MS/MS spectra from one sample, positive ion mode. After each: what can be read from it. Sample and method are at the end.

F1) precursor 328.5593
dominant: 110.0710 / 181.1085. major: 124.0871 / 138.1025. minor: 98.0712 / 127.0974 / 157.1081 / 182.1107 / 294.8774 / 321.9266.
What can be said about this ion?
Small ions: 127.0974 C5H11N4+, 124.0871 C6H10N3+, 110.0710 C5H8N3+, 98.0712 C4H8N3+. Commonly read as 110.0710 (histidine immonium), though other structures fit. No formula scored well. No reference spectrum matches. Observed at 333 s.

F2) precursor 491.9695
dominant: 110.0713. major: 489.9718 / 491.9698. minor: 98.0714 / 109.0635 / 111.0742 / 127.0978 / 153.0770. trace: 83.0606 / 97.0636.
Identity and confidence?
Small ions: 110.0713 C5H8N3+, 98.0714 C4H8N3+. Commonly read as 110.0713 (histidine immonium), though other structures fit. No formula scored well. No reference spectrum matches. Observed at 334 s.

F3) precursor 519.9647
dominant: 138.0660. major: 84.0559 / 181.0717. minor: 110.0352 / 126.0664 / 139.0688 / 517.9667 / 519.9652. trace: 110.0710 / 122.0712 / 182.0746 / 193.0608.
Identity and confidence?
Small ions: 138.0660 C6H8N3O+, 126.0664 C5H8N3O+, 110.0352 C4H4N3O+, 84.0559 C3H6N3+. No formula scored well. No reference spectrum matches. Observed at 334 s.

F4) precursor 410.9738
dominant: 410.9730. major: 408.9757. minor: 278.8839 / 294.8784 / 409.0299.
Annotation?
Reads as inorganic or metal-containing ion. Confidence 0.80. Observed at 335 s.

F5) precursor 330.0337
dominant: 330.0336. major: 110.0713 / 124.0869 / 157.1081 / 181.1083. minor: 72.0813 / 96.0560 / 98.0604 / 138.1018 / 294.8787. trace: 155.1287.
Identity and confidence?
Small ions: 124.0869 C6H10N3+, 110.0713 C5H8N3+, 98.0604 C5H8NO+, 96.0560 C4H6N3+, 72.0813 C4H10N+. Commonly read as 110.0713 (histidine immonium), though other structures fit. No formula scored well. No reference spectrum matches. Observed at 336 s.

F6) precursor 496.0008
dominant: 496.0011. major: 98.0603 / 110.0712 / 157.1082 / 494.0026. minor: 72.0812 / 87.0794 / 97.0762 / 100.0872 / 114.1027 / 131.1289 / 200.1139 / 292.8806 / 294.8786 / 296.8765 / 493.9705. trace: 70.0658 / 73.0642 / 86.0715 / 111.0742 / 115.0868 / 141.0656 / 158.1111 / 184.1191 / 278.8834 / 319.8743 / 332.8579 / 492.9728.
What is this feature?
Small ions: 157.1082 C6H13N4O+, 131.1289 C5H15N4+, 115.0868 C5H11N2O+, 114.1027 C5H12N3+, 110.0712 C5H8N3+, 100.0872 C4H10N3+, 98.0603 C5H8NO+, 97.0762 C5H9N2+, 86.0715 C3H8N3+, 72.0812 C4H10N+. Commonly read as 110.0712 (histidine immonium), though other structures fit. No formula scored well. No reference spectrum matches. Observed at 339 s.

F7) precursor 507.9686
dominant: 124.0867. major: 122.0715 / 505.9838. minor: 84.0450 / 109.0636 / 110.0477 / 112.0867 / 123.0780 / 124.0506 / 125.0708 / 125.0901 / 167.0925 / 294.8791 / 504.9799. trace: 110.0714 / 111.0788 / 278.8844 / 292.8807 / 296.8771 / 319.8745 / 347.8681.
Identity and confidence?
Small ions: 124.0867 C6H10N3+, 124.0506 C5H6N3O+, 122.0715 C6H8N3+, 84.0450 C4H6NO+. No formula scored well. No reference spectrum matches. Observed at 339 s.

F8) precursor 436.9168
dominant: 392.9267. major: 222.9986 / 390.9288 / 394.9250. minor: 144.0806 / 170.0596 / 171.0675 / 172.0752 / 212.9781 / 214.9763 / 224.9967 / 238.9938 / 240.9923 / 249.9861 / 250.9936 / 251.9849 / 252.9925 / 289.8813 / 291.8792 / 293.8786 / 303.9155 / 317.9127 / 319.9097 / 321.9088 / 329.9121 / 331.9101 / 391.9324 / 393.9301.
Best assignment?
Mass differences fit CO2 to 392.9267. Small ions: 144.0806 C10H10N+. No formula scored well. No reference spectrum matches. Observed at 341 s.

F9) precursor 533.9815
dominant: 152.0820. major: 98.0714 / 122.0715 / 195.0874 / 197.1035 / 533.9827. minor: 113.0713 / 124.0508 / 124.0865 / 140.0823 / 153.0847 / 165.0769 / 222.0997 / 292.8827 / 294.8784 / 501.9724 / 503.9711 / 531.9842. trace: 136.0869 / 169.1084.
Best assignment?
Mass differences fit CH2O to 503.9711. Small ions: 152.0820 C7H10N3O+, 140.0823 C6H10N3O+, 124.0865 C6H10N3+, 124.0508 C5H6N3O+, 122.0715 C6H8N3+, 113.0713 C5H9N2O+, 98.0714 C4H8N3+. No formula scored well. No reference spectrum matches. Observed at 341 s.

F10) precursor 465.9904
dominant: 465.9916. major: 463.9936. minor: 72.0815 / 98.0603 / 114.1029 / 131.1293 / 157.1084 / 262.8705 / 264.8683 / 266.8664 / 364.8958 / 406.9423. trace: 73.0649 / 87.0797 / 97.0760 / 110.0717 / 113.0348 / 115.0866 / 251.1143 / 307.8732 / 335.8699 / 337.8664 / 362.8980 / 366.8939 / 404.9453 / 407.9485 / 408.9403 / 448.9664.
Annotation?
Small ions: 157.1084 C6H13N4O+, 131.1293 C5H15N4+, 114.1029 C5H12N3+, 113.0348 C4H5N2O2+, 98.0603 C5H8NO+, 97.0760 C5H9N2+, 73.0649 C4H9O+, 72.0815 C4H10N+. No formula scored well. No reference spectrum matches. Observed at 342 s.

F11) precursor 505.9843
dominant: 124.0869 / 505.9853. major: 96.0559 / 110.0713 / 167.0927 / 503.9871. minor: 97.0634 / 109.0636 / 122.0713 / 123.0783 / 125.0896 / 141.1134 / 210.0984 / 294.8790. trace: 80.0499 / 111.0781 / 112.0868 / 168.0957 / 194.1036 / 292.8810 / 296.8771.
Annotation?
Small ions: 141.1134 C6H13N4+, 124.0869 C6H10N3+, 122.0713 C6H8N3+, 110.0713 C5H8N3+, 96.0559 C4H6N3+. Commonly read as 110.0713 (histidine immonium), though other structures fit. No formula scored well. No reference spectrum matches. Observed at 344 s.

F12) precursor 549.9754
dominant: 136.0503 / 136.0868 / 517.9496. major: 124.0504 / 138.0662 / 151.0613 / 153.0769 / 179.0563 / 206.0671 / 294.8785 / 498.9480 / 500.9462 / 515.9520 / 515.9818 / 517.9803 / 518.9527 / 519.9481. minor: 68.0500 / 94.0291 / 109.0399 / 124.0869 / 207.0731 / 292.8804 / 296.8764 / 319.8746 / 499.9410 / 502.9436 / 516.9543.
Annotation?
Mass differences fit CH4O to 517.9496. Small ions: 138.0662 C6H8N3O+, 136.0868 C7H10N3+, 124.0869 C6H10N3+, 124.0504 C5H6N3O+, 109.0399 C5H5N2O+, 94.0291 C5H4NO+, 68.0500 C4H6N+. No formula scored well. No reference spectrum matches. Observed at 346 s.

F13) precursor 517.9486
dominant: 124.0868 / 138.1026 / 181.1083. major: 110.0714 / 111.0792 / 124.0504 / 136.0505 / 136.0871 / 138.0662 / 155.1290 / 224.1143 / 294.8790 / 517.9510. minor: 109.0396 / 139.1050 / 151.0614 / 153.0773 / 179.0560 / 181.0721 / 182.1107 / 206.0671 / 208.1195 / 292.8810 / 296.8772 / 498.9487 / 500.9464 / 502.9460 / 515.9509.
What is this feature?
Small ions: 155.1290 C7H15N4+, 153.0773 C6H9N4O+, 151.0614 C6H7N4O+, 138.1026 C7H12N3+, 138.0662 C6H8N3O+, 136.0871 C7H10N3+, 124.0868 C6H10N3+, 124.0504 C5H6N3O+, 110.0714 C5H8N3+, 109.0396 C5H5N2O+. Commonly read as 110.0714 (histidine immonium), though other structures fit. No formula scored well. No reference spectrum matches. Observed at 347 s.

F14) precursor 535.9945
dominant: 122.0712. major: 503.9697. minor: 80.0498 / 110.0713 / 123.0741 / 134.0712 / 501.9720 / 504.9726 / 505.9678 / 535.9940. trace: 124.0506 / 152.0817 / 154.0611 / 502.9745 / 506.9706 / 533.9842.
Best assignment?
Mass differences fit CH4O to 503.9697. Small ions: 134.0712 C7H8N3+, 122.0712 C6H8N3+, 110.0713 C5H8N3+, 80.0498 C5H6N+. No formula scored well. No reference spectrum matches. Observed at 348 s.

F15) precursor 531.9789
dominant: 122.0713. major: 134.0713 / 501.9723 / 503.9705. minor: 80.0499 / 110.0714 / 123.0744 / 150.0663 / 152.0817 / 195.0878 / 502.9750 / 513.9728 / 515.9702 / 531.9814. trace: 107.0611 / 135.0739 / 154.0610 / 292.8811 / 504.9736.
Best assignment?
Small ions: 152.0817 C7H10N3O+, 134.0713 C7H8N3+, 122.0713 C6H8N3+, 110.0714 C5H8N3+, 80.0499 C5H6N+. No formula scored well. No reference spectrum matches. Observed at 348 s.

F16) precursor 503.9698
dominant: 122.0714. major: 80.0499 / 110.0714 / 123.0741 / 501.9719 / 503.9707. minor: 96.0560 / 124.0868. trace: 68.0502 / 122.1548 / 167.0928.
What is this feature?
Small ions: 124.0868 C6H10N3+, 122.0714 C6H8N3+, 110.0714 C5H8N3+, 96.0560 C4H6N3+, 80.0499 C5H6N+. Commonly read as 110.0714 (histidine immonium), though other structures fit. No formula scored well. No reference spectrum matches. Observed at 349 s.

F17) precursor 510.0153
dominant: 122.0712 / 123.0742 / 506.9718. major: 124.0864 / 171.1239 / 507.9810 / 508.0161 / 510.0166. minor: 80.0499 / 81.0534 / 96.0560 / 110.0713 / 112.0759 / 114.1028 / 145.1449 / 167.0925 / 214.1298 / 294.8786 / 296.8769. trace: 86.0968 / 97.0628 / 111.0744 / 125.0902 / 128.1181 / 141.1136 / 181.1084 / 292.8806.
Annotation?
Small ions: 171.1239 C7H15N4O+, 124.0864 C6H10N3+, 122.0712 C6H8N3+, 112.0759 C6H10NO+, 110.0713 C5H8N3+, 96.0560 C4H6N3+, 80.0499 C5H6N+. No formula scored well. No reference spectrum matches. Observed at 350 s.

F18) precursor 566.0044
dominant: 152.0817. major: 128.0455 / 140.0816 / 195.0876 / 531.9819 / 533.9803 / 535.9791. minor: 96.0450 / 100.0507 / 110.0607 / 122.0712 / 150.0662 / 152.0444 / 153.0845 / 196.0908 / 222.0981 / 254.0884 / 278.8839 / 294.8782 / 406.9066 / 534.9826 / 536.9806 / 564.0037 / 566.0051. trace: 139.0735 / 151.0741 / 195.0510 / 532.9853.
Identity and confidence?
Small ions: 152.0817 C7H10N3O+, 140.0816 C6H10N3O+, 122.0712 C6H8N3+, 96.0450 C5H6NO+. No formula scored well. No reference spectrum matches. Observed at 350 s.

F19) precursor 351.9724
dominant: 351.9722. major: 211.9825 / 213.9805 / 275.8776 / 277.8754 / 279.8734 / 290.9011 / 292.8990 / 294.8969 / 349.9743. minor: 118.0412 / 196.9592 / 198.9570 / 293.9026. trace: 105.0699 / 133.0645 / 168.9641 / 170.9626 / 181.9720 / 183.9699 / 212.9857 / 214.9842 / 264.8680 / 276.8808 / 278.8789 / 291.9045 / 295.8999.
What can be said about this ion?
Reads as inorganic or metal-containing ion. Confidence 0.80. Observed at 351 s.

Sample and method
Organism or sample type: Aplysina (sponge)
Material: frozen sponge tissue
Setting: Florida Keys
Extract: dichloromethane-methanol (1:1)
Method: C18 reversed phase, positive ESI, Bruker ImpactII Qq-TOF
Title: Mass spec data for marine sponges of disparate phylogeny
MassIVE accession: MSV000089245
